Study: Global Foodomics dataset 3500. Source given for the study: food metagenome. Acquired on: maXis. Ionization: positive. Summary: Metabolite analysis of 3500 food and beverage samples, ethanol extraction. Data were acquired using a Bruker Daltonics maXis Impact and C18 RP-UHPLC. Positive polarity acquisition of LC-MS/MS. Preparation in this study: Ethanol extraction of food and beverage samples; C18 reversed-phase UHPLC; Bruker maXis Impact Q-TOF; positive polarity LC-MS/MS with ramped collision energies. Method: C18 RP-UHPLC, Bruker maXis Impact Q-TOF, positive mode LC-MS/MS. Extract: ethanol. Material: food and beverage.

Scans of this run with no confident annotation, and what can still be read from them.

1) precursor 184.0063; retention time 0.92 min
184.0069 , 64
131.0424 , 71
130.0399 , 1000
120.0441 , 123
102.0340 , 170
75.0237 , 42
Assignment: Composition C7H6NO3S+; not identified further. Much of the strong signal is not assigned to this ion.

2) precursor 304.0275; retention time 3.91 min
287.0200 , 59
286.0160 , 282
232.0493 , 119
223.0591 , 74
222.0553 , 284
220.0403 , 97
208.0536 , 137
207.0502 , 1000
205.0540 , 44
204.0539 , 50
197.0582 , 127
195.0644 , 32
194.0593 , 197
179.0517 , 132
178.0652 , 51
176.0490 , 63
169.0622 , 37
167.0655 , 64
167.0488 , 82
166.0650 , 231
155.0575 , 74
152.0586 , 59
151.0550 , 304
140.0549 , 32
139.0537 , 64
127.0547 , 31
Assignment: Ion C14H10NO5S+, likely [M+H]+ of C14H9NO5S; structure open.

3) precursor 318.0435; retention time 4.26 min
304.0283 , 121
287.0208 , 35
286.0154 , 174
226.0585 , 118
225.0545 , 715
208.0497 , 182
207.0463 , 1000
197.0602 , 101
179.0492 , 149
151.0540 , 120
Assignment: Tentative formulas, best first: C15H12NO5S+, score 0.61. The first would be C15H11NO5S as [M+H]+. Under C15H12NO5S+: assigned ions: 304.0283 C14H10NO5S+, 286.0154 C14H8NO4S+, 225.0545 C14H9O3+, 197.0602 C13H9O2+, 179.0492 C13H7O+, 151.0540 C12H7+. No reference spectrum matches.

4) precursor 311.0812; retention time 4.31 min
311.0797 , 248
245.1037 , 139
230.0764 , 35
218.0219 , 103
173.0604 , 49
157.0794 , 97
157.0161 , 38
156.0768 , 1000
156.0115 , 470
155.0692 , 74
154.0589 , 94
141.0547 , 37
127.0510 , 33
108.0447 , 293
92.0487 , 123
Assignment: Likely Sulfadimethoxine, COc1cc(NS(=O)(=O)c2ccc(N)cc2)nc(OC)n1 (C12H14N4O4S, [M+H]+). Confidence 0.79.
Chance of each structure for C12H14N4O4S [M+H]+: 0.79 Sulfadimethoxine, COc1cc(NS(=O)(=O)c2ccc(N)cc2)nc(OC)n1 | 0.09 sulphamoprine, COc1cc(OC)nc(NS(=O)(=O)c2ccc(N)cc2)n1 | 0.05 Sulfadoxine, COc1ncnc(NS(=O)(=O)c2ccc(N)cc2)c1OC | 0.07 something else
Peak formulas, by exact mass: 311.0797 C12H15N4O4S+ (precursor) | 245.1037 C12H13N4O2+ (loss of H2O2S) | 218.0219 C6H8N3O4S+ (loss of C6H7N) | 156.0768 C6H10N3O2+ (loss of C6H5NO2S) | 156.0115 C6H6NO2S+ (loss of C6H9N3O2) | 108.0447 C6H6NO+ | 92.0487 C6H6N+

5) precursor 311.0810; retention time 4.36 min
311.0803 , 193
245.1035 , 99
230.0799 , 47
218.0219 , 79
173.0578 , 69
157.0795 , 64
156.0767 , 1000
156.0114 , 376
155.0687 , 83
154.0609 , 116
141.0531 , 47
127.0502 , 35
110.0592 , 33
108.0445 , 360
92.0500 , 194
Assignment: Likely Sulfadimethoxine, COc1cc(NS(=O)(=O)c2ccc(N)cc2)nc(OC)n1 (C12H14N4O4S, [M+H]+). Confidence 0.79.
Chance of each structure for C12H14N4O4S [M+H]+: 0.79 Sulfadimethoxine, COc1cc(NS(=O)(=O)c2ccc(N)cc2)nc(OC)n1 | 0.09 sulphamoprine, COc1cc(OC)nc(NS(=O)(=O)c2ccc(N)cc2)n1 | 0.05 Sulfadoxine, COc1ncnc(NS(=O)(=O)c2ccc(N)cc2)c1OC | 0.07 something else
Peak formulas, by exact mass: 311.0803 C12H15N4O4S+ (precursor) | 245.1035 C12H13N4O2+ (loss of H2O2S) | 218.0219 C6H8N3O4S+ (loss of C6H7N) | 156.0767 C6H10N3O2+ (loss of C6H5NO2S) | 156.0114 C6H6NO2S+ (loss of C6H9N3O2) | 154.0609 C6H8N3O2+ (loss of C6H7NO2S) | 108.0445 C6H6NO+ | 92.0500 C6H6N+

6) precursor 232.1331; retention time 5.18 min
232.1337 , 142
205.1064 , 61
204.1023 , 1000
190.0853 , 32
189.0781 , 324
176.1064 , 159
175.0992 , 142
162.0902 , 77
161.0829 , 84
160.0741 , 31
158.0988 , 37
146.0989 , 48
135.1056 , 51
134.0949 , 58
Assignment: Ion C14H18NO2+, likely [M+H]+ of C14H17NO2; structure open. Confidence 0.71.
Chance of each structure for C14H17NO2 [M+H]+: 0.17 6-ethoxy-2,2,4-trimethylquinolin-8-one, CCOC1=CC(=O)C2=NC(C)(C)C=C(C)C2=C1 | 0.83 something else
Peak formulas, by exact mass: 232.1337 C14H18NO2+ (precursor) | 204.1023 C12H14NO2+ (loss of C2H4) | 189.0781 C11H11NO2+• | 176.1064 C11H14NO+ (loss of C3H4O) | 175.0992 C11H13NO+•

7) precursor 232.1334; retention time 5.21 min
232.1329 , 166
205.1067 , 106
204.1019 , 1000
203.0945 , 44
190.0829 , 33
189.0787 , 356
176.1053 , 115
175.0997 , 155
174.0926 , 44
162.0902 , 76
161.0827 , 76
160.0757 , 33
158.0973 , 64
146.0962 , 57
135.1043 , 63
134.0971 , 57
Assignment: Ion C14H18NO2+, likely [M+H]+ of C14H17NO2; structure open. Confidence 0.71.
Chance of each structure for C14H17NO2 [M+H]+: 0.17 6-ethoxy-2,2,4-trimethylquinolin-8-one, CCOC1=CC(=O)C2=NC(C)(C)C=C(C)C2=C1 | 0.83 something else
Peak formulas, by exact mass: 232.1329 C14H18NO2+ (precursor) | 204.1019 C12H14NO2+ (loss of C2H4) | 189.0787 C11H11NO2+• | 175.0997 C11H13NO+• | 158.0973 C11H12N+ (loss of C3H6O2) | 146.0962 C10H12N+ (loss of C4H6O2) | 134.0971 C9H12N+ (loss of C5H6O2)

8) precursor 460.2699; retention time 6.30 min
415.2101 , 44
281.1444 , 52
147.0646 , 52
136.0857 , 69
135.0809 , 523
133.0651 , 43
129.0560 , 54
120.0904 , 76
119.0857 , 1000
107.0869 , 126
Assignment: Fragments with one fitting formula: 135.0809 C9H11O+, 119.0857 C9H11+. Formula: undetermined. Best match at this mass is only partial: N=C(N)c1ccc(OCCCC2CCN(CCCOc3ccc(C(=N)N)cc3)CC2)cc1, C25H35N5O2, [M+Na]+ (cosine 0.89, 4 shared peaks).
